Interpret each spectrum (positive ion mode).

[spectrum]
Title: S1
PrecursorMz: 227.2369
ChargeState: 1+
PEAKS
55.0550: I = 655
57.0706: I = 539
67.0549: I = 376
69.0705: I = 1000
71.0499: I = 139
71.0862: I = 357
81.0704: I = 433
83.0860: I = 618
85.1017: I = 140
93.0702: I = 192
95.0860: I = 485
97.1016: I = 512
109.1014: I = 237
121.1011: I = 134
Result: By mass alone: 97.1016 C7H13+, 85.1017 C6H13+, 83.0860 C6H11+, 69.0705 C5H9+. Retention 4 s.

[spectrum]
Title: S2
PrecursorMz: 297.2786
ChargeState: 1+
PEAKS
55.0550: I = 647 C4H7+
57.0706: I = 945 C4H9+
67.0549: I = 511 C5H7+
69.0705: I = 939 C5H9+
71.0862: I = 555 C5H11+
73.0474: I = 665
81.0704: I = 798 C6H9+
83.0860: I = 835 C6H11+
95.0860: I = 1000 C7H11+
97.1015: I = 620 C7H13+
107.0857: I = 455 C8H11+
109.1010: I = 622 C8H13+
226.0429: I = 429
279.2307: I = 515
Result: Tentatively the lipid FA 18:1 methyl ester (C19H36O2, [M+H]+). Estimated probability 0.61. Retention 6 s.

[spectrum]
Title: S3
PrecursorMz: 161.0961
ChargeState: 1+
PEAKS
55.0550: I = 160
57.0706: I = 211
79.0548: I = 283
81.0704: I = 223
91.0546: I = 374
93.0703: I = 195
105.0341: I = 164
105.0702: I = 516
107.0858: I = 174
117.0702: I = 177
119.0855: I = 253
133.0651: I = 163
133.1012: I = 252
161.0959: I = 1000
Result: Precursor loses CO to 133.1012, C2H4 to 133.0651, C2H2O to 119.0855, C4H8 to 105.0341. By mass alone: 133.1012 C10H13+, 119.0855 C9H11+, 117.0702 C9H9+, 107.0858 C8H11+, 105.0702 C8H9+, 93.0703 C7H9+, 91.0546 C7H7+, 81.0704 C6H9+, 79.0548 C6H7+. Possible markers: 91.0546 (benzyl or tropylium). Retention 9 s.

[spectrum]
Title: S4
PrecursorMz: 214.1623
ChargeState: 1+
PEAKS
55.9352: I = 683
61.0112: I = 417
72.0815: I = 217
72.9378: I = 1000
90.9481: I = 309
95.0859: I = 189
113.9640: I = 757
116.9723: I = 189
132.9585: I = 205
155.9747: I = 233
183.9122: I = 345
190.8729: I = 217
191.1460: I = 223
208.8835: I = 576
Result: Best ion formula, uncertain: C12H24NS+. This spectrum alone may not be enough to confirm it. Much of the strong signal is not assigned to this ion. Retention 13 s.

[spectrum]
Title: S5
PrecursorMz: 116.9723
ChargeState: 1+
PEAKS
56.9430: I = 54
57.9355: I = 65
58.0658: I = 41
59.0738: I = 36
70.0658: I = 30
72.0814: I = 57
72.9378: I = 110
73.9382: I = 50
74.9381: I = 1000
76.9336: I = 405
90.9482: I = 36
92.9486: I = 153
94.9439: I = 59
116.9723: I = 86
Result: Likely inorganic or metal-containing ion. Estimated probability 0.80. Retention 14 s.

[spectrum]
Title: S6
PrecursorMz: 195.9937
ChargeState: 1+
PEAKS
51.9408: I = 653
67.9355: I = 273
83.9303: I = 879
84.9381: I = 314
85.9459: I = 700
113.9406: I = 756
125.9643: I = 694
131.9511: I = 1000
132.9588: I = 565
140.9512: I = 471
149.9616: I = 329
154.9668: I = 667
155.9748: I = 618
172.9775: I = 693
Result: Likely inorganic or metal-containing ion. Estimated probability 0.80. Retention 15 s.

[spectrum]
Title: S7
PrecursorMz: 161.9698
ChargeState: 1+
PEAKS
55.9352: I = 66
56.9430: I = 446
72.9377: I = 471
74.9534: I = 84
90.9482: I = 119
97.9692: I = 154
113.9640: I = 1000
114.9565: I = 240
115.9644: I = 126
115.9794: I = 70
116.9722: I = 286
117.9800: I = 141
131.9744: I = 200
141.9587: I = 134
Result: Likely inorganic or metal-containing ion. Estimated probability 0.80. Retention 16 s.

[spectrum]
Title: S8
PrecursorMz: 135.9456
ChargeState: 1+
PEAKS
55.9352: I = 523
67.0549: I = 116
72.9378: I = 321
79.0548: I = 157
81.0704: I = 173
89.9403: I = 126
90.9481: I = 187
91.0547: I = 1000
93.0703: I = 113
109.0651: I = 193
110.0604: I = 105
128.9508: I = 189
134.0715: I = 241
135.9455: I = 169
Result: Precursor loses CH2O2 to 89.9403. Retention 16 s.

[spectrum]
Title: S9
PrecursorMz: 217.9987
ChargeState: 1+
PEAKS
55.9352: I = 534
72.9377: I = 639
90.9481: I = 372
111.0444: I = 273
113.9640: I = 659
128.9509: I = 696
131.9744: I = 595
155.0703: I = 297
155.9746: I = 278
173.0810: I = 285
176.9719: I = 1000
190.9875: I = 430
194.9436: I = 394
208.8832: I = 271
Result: Likely inorganic or metal-containing ion. Estimated probability 0.65. Retention 16 s.

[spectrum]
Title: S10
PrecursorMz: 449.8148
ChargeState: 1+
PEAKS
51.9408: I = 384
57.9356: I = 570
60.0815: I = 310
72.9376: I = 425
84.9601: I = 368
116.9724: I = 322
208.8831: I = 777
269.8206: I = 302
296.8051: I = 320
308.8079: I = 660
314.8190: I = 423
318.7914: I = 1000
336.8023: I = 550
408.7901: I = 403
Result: Likely inorganic or metal-containing ion. Estimated probability 0.65. Retention 16 s.

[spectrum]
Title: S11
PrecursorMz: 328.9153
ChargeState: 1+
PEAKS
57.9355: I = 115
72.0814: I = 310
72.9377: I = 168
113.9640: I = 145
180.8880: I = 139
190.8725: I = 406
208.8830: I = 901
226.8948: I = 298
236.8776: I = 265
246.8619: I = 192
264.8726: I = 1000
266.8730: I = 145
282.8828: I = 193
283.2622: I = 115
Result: Likely inorganic or metal-containing ion. Estimated probability 0.80. Retention 16 s.

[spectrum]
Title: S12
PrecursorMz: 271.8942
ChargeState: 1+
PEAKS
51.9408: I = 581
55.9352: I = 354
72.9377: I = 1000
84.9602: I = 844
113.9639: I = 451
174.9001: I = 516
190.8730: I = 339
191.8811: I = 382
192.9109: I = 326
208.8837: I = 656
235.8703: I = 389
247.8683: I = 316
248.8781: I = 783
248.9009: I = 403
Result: Likely inorganic or metal-containing ion. Estimated probability 0.65. Retention 18 s.

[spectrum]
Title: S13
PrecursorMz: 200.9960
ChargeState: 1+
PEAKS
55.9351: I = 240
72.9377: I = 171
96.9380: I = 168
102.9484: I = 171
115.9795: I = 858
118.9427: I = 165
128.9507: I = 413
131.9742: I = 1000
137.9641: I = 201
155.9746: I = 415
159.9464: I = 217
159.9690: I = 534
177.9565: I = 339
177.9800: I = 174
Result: Likely inorganic or metal-containing ion. Estimated probability 0.80. Retention 18 s.

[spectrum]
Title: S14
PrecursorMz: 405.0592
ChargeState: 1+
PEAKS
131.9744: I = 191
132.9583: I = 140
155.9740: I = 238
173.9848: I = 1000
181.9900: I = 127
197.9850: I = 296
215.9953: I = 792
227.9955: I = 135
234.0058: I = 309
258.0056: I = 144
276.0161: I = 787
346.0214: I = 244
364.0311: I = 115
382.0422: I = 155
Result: Precursor loses C5H7NO3 to 276.0161. Retention 21 s.

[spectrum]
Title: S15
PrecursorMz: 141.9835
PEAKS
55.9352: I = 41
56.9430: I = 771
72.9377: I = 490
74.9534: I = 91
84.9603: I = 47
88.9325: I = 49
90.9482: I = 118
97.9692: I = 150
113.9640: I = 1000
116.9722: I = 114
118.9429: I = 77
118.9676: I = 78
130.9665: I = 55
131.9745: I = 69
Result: Likely inorganic or metal-containing ion. Estimated probability 0.80. Retention 23 s.

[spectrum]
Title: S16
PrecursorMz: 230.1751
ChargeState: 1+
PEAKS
55.0550: I = 413 C4H7+
55.9352: I = 468
57.0706: I = 390 C4H9+
67.0549: I = 386 C5H7+
69.0705: I = 428 C5H9+
72.0814: I = 480
72.9377: I = 635
81.0704: I = 615 C6H9+
84.9602: I = 1000
95.0860: I = 588 C7H11+
113.9638: I = 453
128.9509: I = 361
208.9587: I = 480
228.2319: I = 605
Result: Best ion formula, uncertain: C12H24NO3+. Estimated probability 0.84. Retention 24 s.

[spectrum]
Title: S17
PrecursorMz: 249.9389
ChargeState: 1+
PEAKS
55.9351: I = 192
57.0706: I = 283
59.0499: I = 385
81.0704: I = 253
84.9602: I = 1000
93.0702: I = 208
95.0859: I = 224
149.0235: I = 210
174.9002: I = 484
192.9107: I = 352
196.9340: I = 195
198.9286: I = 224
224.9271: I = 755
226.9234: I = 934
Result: Likely inorganic or metal-containing ion. Estimated probability 0.80. Retention 24 s.

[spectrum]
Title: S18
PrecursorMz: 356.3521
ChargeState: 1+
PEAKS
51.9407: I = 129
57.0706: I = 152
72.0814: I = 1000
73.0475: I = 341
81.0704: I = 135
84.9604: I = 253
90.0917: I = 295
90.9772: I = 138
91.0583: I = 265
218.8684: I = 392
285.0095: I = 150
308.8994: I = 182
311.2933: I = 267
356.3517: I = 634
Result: Ion formula C22H46NO2+; adduct and structure open. Retention 25 s.

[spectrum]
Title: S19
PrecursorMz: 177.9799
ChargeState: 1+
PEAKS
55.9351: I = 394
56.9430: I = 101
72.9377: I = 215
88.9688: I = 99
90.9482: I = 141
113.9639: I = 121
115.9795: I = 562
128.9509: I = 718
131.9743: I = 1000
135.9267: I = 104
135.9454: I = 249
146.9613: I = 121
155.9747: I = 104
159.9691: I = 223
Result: Likely inorganic or metal-containing ion. Estimated probability 0.80. Retention 26 s.

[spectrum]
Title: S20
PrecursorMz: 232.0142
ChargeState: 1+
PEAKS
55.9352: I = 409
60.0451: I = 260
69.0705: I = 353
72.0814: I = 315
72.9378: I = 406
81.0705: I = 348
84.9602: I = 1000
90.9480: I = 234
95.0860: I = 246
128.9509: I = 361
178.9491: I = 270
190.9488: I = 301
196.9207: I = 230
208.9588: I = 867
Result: Unknown. Retention 27 s.

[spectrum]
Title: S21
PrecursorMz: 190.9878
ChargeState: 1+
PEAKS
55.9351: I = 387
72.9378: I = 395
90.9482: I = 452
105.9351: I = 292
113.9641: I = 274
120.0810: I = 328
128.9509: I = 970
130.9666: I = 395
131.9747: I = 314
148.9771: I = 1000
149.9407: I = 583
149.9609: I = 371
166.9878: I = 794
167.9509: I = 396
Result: Likely inorganic or metal-containing ion. Estimated probability 0.80. Retention 31 s.

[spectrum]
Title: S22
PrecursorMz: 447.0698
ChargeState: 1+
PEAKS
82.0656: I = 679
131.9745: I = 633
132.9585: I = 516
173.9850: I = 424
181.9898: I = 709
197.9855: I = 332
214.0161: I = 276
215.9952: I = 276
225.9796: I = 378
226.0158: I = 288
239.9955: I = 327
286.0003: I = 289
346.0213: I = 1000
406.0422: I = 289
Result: By mass alone: 82.0656 C5H8N+. Retention 33 s.

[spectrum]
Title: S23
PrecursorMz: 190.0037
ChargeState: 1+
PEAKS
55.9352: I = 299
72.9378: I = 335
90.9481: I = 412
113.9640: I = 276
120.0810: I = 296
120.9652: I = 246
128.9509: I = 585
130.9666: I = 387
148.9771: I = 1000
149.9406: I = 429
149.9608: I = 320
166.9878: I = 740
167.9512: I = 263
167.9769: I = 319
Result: Likely inorganic or metal-containing ion. Estimated probability 0.65. Retention 35 s.

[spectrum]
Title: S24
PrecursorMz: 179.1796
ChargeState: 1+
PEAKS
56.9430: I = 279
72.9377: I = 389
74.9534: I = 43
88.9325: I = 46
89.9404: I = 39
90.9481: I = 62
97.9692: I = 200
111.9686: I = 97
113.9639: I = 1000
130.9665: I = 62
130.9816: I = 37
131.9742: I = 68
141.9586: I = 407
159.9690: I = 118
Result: Best ion formula, uncertain: C13H23+. This spectrum alone may not be enough to confirm it. Much of the strong signal is not assigned to this ion. Retention 36 s.

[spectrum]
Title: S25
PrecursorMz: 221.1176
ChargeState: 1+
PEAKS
57.0707: I = 632 C4H9+
58.0659: I = 395
67.0549: I = 458 C5H7+
81.0704: I = 599 C6H9+
90.9771: I = 399
91.0545: I = 496 C7H7+
93.0702: I = 407 C7H9+
95.0859: I = 700 C7H11+
107.0859: I = 403 C8H11+
109.1015: I = 420 C8H13+
119.0857: I = 381 C9H11+
161.0962: I = 609 C11H13O+ (loss of C2H4O2)
196.9416: I = 515
221.1165: I = 1000 C13H17O3+ precursor
Result: C13H17O3+; most likely C13H16O3 as [M+H]+. No structure assigned. Estimated probability 0.77. Retention 38 s.

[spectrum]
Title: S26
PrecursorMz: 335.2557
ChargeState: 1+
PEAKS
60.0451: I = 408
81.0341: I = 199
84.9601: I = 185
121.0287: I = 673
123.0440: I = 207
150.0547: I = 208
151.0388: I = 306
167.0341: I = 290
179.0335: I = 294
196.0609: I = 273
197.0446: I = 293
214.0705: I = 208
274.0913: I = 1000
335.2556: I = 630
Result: Ion formula C19H36NaO3+; adduct and structure open. Another ion of the same compound would help confirm this. Much of the strong signal is not assigned to this ion. Retention 39 s.

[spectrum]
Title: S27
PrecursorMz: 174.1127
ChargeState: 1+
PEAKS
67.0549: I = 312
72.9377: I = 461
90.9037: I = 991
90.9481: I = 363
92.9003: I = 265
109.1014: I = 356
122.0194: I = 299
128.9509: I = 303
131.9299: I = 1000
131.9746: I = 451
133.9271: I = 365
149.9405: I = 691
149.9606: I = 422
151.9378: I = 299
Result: By mass alone: 109.1014 C8H13+. Retention 43 s.

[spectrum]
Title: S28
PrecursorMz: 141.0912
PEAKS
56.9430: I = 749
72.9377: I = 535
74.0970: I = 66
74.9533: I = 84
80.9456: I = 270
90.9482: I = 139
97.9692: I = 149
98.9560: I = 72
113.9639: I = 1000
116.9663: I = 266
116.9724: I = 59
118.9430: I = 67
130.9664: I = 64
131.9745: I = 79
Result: Likely inorganic or metal-containing ion. Estimated probability 0.80. Retention 43 s.

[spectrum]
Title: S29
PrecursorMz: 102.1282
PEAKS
55.0550: I = 147 C4H7+ (loss of C2H9N)
56.9655: I = 261
57.0706: I = 231 C4H9+ (loss of C2H7N)
58.0659: I = 1000 C3H8N+ (loss of C3H8)
59.0498: I = 55
60.0451: I = 215
70.0132: I = 113
74.0970: I = 157 C4H12N+ (loss of C2H4)
79.0184: I = 138
84.0813: I = 68
85.0289: I = 177
89.0024: I = 116
100.0761: I = 105
102.1281: I = 926 C6H16N+ precursor
Result: C6H16N+; most likely C6H15N as [M+H]+. No structure assigned. Estimated probability 0.90. Retention 46 s.

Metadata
Organism: Mus musculus
Instrument: Q Exactive
Study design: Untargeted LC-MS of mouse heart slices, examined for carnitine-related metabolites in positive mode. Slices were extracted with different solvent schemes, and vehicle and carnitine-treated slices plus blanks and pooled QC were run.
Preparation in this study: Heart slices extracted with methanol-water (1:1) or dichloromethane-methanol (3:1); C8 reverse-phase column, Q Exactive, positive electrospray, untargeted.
Run type: standard
Method: C8 column, positive mode, Q Exactive
Project: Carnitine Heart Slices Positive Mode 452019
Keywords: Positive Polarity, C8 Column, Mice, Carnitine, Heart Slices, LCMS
